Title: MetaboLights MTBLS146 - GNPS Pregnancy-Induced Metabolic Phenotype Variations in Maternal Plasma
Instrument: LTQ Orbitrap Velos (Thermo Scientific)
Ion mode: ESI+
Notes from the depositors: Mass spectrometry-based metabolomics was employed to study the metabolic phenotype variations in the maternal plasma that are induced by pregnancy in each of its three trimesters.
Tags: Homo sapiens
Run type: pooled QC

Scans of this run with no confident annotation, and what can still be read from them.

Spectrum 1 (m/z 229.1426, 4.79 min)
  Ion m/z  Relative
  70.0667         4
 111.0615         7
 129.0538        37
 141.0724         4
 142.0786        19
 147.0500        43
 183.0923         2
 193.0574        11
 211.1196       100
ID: Ion formula probably C12H21O4+. A better scan would help confirm this. Much of the strong signal is not assigned to this ion.

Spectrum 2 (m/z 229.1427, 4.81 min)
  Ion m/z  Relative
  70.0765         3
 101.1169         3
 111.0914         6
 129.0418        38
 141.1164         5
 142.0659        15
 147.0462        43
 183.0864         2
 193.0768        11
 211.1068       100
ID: Ion formula probably C12H21O4+. A better scan would help confirm this. Much of the strong signal is not assigned to this ion.

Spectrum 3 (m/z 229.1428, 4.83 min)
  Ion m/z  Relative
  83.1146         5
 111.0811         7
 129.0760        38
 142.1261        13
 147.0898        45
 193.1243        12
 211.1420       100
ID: Ion formula probably C12H21O4+. A better scan would help confirm this. Much of the strong signal is not assigned to this ion.

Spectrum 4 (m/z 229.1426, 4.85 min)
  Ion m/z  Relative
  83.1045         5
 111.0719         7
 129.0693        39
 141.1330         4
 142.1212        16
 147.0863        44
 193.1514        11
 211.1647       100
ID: Ion formula probably C12H21O4+. A better scan would help confirm this. Much of the strong signal is not assigned to this ion.

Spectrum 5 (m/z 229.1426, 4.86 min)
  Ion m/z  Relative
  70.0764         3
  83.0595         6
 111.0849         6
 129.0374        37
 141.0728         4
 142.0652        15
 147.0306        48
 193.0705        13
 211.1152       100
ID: Ion formula probably C12H21O4+. A better scan would help confirm this. Much of the strong signal is not assigned to this ion.

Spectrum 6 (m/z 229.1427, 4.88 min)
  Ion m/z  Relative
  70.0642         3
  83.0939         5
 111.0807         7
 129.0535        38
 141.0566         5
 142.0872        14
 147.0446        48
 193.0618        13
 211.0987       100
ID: Ion formula probably C12H21O4+. A better scan would help confirm this. Much of the strong signal is not assigned to this ion.

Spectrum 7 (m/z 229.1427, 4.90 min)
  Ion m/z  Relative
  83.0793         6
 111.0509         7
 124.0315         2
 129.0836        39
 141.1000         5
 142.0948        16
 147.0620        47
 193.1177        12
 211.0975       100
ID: Ion formula probably C12H21O4+. A better scan would help confirm this. Much of the strong signal is not assigned to this ion.

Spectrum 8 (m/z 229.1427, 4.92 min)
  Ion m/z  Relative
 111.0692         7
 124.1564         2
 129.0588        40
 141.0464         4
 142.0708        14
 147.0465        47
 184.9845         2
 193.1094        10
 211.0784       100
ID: Ion formula probably C12H21O4+. A better scan would help confirm this. Much of the strong signal is not assigned to this ion.
